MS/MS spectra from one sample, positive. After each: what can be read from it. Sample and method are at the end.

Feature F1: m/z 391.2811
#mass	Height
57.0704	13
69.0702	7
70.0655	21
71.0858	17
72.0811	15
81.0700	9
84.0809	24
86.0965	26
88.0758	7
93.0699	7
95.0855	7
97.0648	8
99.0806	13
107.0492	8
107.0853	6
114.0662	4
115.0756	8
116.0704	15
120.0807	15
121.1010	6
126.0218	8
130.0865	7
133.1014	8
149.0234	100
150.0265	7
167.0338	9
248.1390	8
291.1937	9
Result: Small ions: 130.0865 C6H12NO2+, 120.0807 C8H10N+, 116.0704 C5H10NO2+, 115.0756 C6H11O2+, 107.0853 C8H11+, 107.0492 C7H7O+, 99.0806 C6H11O+, 95.0855 C7H11+, 93.0699 C7H9+, 88.0758 C4H10NO+, 86.0965 C5H12N+, 84.0809 C5H10N+, 81.0700 C6H9+, 72.0811 C4H10N+, 71.0858 C5H11+, 70.0655 C4H8N+, 69.0702 C5H9+, 57.0704 C4H9+. Retention 147 s.

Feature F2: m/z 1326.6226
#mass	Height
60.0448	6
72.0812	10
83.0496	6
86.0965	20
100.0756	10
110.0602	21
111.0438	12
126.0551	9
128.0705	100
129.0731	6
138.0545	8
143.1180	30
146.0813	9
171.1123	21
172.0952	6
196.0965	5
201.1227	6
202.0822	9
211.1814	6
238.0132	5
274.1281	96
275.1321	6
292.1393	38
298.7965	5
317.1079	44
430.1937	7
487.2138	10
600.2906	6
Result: Small ions: 146.0813 C6H12NO3+, 143.1180 C7H15N2O+, 126.0551 C6H8NO2+, 110.0602 C6H8NO+, 86.0965 C5H12N+, 83.0496 C5H7O+, 72.0812 C4H10N+, 60.0448 C2H6NO+. Retention 110 s.

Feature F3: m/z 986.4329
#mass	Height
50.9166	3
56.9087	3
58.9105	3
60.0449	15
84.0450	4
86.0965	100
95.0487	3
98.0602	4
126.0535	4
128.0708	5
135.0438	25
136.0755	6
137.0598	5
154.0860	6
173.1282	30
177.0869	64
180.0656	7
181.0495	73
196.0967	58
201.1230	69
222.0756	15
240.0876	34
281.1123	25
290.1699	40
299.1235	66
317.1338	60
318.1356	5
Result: Small ions: 86.0965 C5H12N+, 60.0449 C2H6NO+. Retention 91 s.

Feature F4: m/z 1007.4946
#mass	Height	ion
70.0654	83	C4H8N+
72.0810	50	C4H10N+
84.0445	84	C4H6NO+
84.0809	54	C5H10N+
86.0966	80	C5H12N+
101.0710	50	C4H9N2O+
102.0549	9	C4H8NO2+
115.0866	11	C5H11N2O+
120.0807	100	C8H10N+
126.0220	12
129.1024	45	C6H13N2O+
133.0608	36	C4H9N2O3+
136.0755	66	C8H10NO+
159.0760	9	C6H11N2O3+
173.0560	25
190.0821	26	C6H12N3O4+
195.0765	10	C9H11N2O3+
212.1029	9	C9H14N3O3+
213.0866	8	C9H13N2O4+
226.1196	9	C10H16N3O3+
239.1493	8
240.0986	10
258.1078	13	C10H16N3O5+
319.2412	10	C24H31+
337.2533	21	C24H33O+
462.2664	46
463.2690	9
480.2775	23
Result: Best ion formula, uncertain: C47H67N12O13+. (p = 0.53). Retention 192 s.

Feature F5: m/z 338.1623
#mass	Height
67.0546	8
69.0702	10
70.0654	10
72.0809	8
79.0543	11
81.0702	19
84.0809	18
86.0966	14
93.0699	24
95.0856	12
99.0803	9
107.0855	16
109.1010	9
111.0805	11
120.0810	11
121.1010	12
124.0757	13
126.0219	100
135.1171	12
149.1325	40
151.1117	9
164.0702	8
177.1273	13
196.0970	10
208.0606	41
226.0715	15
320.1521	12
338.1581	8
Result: Precursor loses H2O to 320.1521. Small ions: 149.1325 C11H17+, 135.1171 C10H15+, 120.0810 C8H10N+, 109.1010 C8H13+, 107.0855 C8H11+, 95.0856 C7H11+, 93.0699 C7H9+, 86.0966 C5H12N+, 84.0809 C5H10N+, 81.0702 C6H9+, 79.0543 C6H7+, 72.0809 C4H10N+, 70.0654 C4H8N+, 69.0702 C5H9+, 67.0546 C5H7+. Retention 156 s.

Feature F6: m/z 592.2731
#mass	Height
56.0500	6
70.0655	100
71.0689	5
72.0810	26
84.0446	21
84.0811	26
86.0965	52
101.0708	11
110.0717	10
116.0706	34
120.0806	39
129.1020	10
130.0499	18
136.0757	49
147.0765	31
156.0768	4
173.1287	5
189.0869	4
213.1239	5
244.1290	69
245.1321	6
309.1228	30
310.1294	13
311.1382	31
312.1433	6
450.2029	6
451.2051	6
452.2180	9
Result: Small ions: 147.0765 C5H11N2O3+, 130.0499 C5H8NO3+, 120.0806 C8H10N+, 116.0706 C5H10NO2+, 101.0708 C4H9N2O+, 86.0965 C5H12N+, 84.0811 C5H10N+, 84.0446 C4H6NO+, 72.0810 C4H10N+, 70.0655 C4H8N+, 56.0500 C3H6N+. Retention 142 s.

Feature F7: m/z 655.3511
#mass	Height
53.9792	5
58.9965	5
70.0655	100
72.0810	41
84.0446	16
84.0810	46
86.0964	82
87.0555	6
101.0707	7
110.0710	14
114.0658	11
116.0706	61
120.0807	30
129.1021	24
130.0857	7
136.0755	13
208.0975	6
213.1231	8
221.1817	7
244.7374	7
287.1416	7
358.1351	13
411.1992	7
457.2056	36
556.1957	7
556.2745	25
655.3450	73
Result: Small ions: 120.0807 C8H10N+, 116.0706 C5H10NO2+, 114.0658 C4H8N3O+, 110.0710 C5H8N3+, 101.0707 C4H9N2O+, 87.0555 C3H7N2O+, 86.0964 C5H12N+, 84.0810 C5H10N+, 84.0446 C4H6NO+, 72.0810 C4H10N+, 70.0655 C4H8N+. Retention 155 s.

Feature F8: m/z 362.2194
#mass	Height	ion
56.0500	7	C3H6N+
57.0705	7	C4H9+
60.0449	7	C2H6NO+
60.0813	13	C3H10N+
70.0654	62	C4H8N+
72.0811	38	C4H10N+
84.0444	13	C4H6NO+
84.0809	61	C5H10N+
85.0284	38	C4H5O2+
86.0965	60	C5H12N+
95.0855	41	C7H11+
110.0710	21
116.0704	34	C5H10NO2+
120.0810	21	C8H10N+
123.0790	6
126.0545	6	C6H8NO2+
129.1020	18
130.0861	15	C6H12NO2+
137.0959	24	C9H13O+
139.0750	14	C8H11O2+
149.0229	17	C8H5O3+
155.1067	6	C9H15O2+
165.0911	45	C10H13O2+
183.1014	6	C10H15O3+
188.0702	10	C11H10NO2+
201.1114	7	C10H17O4+
239.1281	12
362.2169	100	C17H32NO7+ precursor
Result: Probably CAR 10:1;O3, C17H31NO7, as [M+H]+. This scan alone may not settle the call. (p = 0.72). Retention 109 s.

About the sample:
Organism or sample type: Mus musculus
Mass spectrometer: Q Exactive
Study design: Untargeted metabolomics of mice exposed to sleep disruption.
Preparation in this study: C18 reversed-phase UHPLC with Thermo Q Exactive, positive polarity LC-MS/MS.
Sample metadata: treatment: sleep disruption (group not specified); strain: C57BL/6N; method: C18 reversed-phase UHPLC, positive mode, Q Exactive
Title: ONR MouseStudy
